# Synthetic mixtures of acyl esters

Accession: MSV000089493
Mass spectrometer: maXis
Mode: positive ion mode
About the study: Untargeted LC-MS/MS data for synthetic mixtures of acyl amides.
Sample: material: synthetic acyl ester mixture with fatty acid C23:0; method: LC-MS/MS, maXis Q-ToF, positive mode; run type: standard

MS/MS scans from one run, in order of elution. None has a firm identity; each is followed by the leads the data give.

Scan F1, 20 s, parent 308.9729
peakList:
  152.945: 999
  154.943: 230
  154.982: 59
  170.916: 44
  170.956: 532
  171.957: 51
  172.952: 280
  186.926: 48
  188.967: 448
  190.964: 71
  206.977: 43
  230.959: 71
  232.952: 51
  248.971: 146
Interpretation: Likely inorganic or metal-containing ion. Confidence 0.80.

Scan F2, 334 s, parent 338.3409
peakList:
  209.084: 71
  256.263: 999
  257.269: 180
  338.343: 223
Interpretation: Tentatively N-cyclohexylhexadecanamide, CCCCCCCCCCCCCCCC(=O)NC1CCCCC1 or a related isomer (C22H43NO, [M+H]+). Confidence 0.60.
Annotated peaks: 256.263 C16H34NO+; 338.343 C22H44NO+ precursor
Structure candidates for C22H43NO [M+H]+, most likely first: N-cyclohexylhexadecanamide, CCCCCCCCCCCCCCCC(=O)NC1CCCCC1: 60%; none of these: 40%

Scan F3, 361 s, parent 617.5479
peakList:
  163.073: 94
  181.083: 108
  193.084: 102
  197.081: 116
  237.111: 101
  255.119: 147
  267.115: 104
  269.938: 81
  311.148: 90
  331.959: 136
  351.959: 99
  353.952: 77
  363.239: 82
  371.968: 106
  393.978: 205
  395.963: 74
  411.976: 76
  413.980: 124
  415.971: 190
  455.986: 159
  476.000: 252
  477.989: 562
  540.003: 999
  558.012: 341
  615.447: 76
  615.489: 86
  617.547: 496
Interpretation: Composition C38H74NaO4+; not identified further. This ion alone may not settle the call. Some main peaks are unassigned, so the spectrum may be mixed.

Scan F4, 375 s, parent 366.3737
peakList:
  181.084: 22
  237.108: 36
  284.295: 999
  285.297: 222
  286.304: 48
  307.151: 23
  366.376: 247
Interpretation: Tentative composition C24H48NO+. A better scan would help confirm this. Confidence 0.89.
Annotated peaks: 284.295 C18H38NO+; 366.376 C24H48NO+ precursor
Structure candidates for C24H47NO [M+H]+, most likely first: N-cyclohexyloctadecanamide, CCCCCCCCCCCCCCCCCC(=O)NC1CCCCC1: 19%; N-(3-ethylcyclobutyl)octadecanamide, CCCCCCCCCCCCCCCCCC(=O)NC1CC(CC)C1: 3%; none of these: 78%

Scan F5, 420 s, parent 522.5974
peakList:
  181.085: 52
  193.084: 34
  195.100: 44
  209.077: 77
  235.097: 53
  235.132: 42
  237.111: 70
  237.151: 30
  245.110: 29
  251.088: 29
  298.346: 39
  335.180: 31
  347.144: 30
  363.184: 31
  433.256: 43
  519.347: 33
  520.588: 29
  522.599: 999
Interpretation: Tentative composition C36H76N+.

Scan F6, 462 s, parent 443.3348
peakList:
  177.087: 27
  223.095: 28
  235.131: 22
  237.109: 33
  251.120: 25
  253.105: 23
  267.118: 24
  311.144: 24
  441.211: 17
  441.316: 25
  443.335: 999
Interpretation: Likely siloxane background ion. A better scan would help confirm this. Confidence 0.93.

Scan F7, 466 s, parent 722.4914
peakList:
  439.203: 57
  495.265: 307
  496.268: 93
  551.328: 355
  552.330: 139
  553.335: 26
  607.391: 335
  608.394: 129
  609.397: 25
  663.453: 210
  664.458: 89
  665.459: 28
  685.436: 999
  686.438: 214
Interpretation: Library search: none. No confident formula.

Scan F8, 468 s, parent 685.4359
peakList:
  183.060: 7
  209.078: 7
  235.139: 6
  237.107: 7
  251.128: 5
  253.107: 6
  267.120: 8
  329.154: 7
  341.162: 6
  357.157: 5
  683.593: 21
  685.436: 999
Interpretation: Composition C42H63NaO4P+; not identified further. This ion alone may not settle the call.

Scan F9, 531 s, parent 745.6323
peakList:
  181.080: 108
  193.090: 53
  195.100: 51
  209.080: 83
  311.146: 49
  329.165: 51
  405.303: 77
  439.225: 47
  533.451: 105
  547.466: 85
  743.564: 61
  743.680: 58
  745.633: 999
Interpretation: Tentative composition C45H86NaO6+.

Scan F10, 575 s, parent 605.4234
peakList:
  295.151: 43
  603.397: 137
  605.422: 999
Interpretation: Tentative composition C35H58N4NaOS+. A better scan would help confirm this.

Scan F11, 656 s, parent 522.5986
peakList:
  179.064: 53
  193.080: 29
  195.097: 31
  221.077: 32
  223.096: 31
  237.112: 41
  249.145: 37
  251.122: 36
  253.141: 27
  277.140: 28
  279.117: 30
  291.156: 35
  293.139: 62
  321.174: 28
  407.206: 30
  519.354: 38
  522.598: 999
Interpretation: Composition C36H76N+; not identified further. A better scan would help confirm this.

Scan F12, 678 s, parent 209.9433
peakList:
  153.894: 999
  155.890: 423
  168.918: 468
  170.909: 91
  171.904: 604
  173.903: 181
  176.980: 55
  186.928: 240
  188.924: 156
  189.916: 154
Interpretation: Likely inorganic or metal-containing ion. Confidence 0.80.

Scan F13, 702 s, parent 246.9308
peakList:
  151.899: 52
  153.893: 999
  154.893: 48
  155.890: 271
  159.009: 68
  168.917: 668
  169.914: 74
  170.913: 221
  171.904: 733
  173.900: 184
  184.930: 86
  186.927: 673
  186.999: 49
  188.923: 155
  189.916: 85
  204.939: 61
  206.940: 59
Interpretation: Likely inorganic or metal-containing ion. Confidence 0.80.
